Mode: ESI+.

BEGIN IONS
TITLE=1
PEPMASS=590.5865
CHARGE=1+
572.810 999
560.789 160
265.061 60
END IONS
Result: The ion is C39H76NO2+. This scan alone may not settle the call. Some main peaks are unassigned, so the spectrum may be mixed. Observed at 3803 s.

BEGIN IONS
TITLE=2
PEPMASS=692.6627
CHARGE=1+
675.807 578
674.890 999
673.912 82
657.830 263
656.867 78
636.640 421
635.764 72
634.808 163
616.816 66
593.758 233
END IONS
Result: Likely inorganic or metal-containing ion. This scan alone may not settle the call. (p = 0.78). Observed at 3804 s.

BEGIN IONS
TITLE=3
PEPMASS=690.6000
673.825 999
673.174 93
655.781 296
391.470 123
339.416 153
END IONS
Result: The ion is C43H80NO5+. This scan alone may not settle the call. Some main peaks are unassigned, so the spectrum may be mixed. Observed at 3806 s.

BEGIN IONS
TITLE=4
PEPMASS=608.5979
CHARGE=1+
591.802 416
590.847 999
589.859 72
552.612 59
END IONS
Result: The ion is C39H78NO3+. This scan alone may not settle the call. Observed at 3806 s.

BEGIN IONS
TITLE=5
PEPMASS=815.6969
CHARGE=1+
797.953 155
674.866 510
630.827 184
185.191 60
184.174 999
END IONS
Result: Best ion formula, uncertain: C47H96N2O6P+. This scan alone may not settle the call. Some main peaks are unassigned, so the spectrum may be mixed. Observed at 3809 s.

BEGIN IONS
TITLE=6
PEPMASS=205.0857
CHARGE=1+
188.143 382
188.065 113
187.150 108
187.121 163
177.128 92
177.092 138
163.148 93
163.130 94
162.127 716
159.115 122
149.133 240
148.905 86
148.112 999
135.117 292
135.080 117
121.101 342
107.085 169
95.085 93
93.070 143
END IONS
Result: Best ion formula, uncertain: C12H13O3+. The call may need more than this one scan. Observed at 3811 s.

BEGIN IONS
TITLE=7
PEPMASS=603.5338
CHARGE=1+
603.525 155
511.487 270 C36H63O+ (C3H8O3 lost)
236.237 178
161.132 126 C12H17+
149.132 198 C11H17+
147.117 154 C11H15+
145.101 104 C11H13+
137.132 177 C10H17+
135.117 407 C10H15+
133.101 214 C10H13+
131.086 104 C10H11+
123.117 338 C9H15+
121.101 481 C9H13+
119.086 213 C9H11+
111.117 207 C8H15+
109.101 725 C8H13+
107.086 273 C8H11+
105.070 171 C8H9+
97.101 416 C7H13+
95.086 999 C7H11+
93.070 265 C7H9+
91.054 101 C7H7+
END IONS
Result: Likely formula C39H72O5 ([M+H-H2O]+, ion C39H71O4+). Likely class: Glycerolipids. (p = 0.87). Observed at 3815 s.

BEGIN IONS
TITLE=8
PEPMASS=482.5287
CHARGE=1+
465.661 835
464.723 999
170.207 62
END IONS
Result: Best ion formula, uncertain: C32H68NO+. Observed at 3816 s.

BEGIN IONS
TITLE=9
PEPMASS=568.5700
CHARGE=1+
550.548 85
312.326 664 C20H42NO+
310.311 40 C20H40NO+
300.290 999 C18H38NO2+
296.331 122 C20H42N+
282.279 733 C18H36NO+
270.279 53
269.275 47
268.272 350
267.268 309 C18H35O+
252.269 48 C17H34N+
END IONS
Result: Likely the lipid Cer 36:0;O2 (C36H73NO3, [M+H]+). (p = 0.77). Observed at 3818 s.

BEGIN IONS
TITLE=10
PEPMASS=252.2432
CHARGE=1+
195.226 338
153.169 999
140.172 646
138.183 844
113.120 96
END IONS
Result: The ion is C15H30N3+. This scan alone may not settle the call. Some main peaks are unassigned, so the spectrum may be mixed. Observed at 3818 s.

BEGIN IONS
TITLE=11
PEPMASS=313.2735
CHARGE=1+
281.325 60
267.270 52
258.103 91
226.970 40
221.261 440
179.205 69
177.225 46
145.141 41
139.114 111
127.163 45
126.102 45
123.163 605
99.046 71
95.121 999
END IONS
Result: Best ion formula, uncertain: C19H37O3+. Observed at 3819 s.

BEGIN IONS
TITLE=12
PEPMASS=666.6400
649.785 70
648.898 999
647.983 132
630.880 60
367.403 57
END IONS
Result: Best ion formula, uncertain: C42H84NO4+. Observed at 3820 s.

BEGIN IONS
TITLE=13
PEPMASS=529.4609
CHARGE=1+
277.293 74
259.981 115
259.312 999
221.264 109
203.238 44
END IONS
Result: The ion is C35H61O3+. This scan alone may not settle the call. Some main peaks are unassigned, so the spectrum may be mixed. Observed at 3823 s.

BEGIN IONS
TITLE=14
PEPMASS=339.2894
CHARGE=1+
339.290 999 precursor
265.253 76 C18H33O+ (C3H6O2 lost)
247.242 56 C18H31+ (C3H8O3 lost)
177.164 26 C13H21+
163.148 47 C12H19+
153.128 30 C10H17O+
151.148 22 C11H19+
149.133 100 C11H17+
139.112 38 C9H15O+
137.132 23 C10H17+
135.117 175 C10H15+
125.096 37 C8H13O+
123.117 66 C9H15+
121.101 188 C9H13+
111.117 67 C8H15+
111.081 36 C7H11O+
109.101 157 C8H13+
107.086 76 C8H11+
97.101 185 C7H13+
97.065 38 C6H9O+
95.086 252 C7H11+
93.070 64 C7H9+
END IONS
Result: Likely formula C21H40O4 ([M+H-H2O]+, ion C21H39O3+). (p = 0.84). Observed at 3826 s.

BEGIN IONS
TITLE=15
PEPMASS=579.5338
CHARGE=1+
579.534 999 precursor
267.268 78 C18H35O+
249.258 25 C18H33+
239.237 132 C16H31O+
221.226 26 C16H29+
165.164 22 C12H21+
151.148 38 C11H19+
137.132 88 C10H17+
125.133 35 C9H17+
123.117 179 C9H15+
111.117 86 C8H15+
109.101 290 C8H13+
97.101 190 C7H13+
95.086 427 C7H11+
END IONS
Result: Best ion formula, uncertain: C37H71O4+. Observed at 3829 s.

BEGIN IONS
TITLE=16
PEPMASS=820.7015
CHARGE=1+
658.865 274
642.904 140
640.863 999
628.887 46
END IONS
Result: The ion is C50H94NO7+. This scan alone may not settle the call. Some main peaks are unassigned, so the spectrum may be mixed. Observed at 3832 s.

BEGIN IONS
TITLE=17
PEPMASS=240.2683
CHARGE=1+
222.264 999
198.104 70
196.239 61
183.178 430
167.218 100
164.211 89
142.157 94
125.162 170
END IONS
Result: The ion is C16H34N+. This scan alone may not settle the call. Some main peaks are unassigned, so the spectrum may be mixed. Observed at 3833 s.

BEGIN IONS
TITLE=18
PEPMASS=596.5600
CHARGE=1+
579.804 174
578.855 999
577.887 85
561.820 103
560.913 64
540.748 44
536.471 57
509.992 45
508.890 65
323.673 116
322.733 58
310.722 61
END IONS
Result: Best ion formula, uncertain: C37H74NO4+. This scan alone may not settle the call. Observed at 3835 s.

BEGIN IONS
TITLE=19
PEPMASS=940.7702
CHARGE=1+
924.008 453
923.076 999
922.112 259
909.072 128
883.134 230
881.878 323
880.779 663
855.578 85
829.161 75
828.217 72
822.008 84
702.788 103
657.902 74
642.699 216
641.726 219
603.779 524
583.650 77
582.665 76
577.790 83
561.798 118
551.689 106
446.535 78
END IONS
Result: Best ion formula, uncertain: C55H107NO8P+. This scan alone may not settle the call. Observed at 3837 s.

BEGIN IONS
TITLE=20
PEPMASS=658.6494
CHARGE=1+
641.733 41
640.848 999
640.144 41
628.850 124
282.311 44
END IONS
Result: The ion is C44H84NO2+. This scan alone may not settle the call. Some main peaks are unassigned, so the spectrum may be mixed. Observed at 3837 s.

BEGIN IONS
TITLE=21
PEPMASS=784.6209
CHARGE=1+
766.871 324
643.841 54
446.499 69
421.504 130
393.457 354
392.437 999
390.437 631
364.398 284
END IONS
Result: A weak lead: PE 40:1, C45H88NO8P, [M+H-H2O]+. Some main peaks are unassigned, so the spectrum may be mixed. Observed at 3839 s.

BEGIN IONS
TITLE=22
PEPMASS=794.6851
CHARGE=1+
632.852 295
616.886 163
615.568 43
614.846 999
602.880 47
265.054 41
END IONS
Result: The ion is C48H92NO7+. This scan alone may not settle the call. Some main peaks are unassigned, so the spectrum may be mixed. Observed at 3839 s.

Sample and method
Source: Homo sapiens
Mass spectrometer: LTQ Orbitrap Velos
This injection: treatment: icMERS-CoV infection; material: primary human airway epithelial cells; time: 36 h; method: lipidomics LC-MS/MS positive mode, HSS T3 column, LTQ Orbitrap Velos
Title: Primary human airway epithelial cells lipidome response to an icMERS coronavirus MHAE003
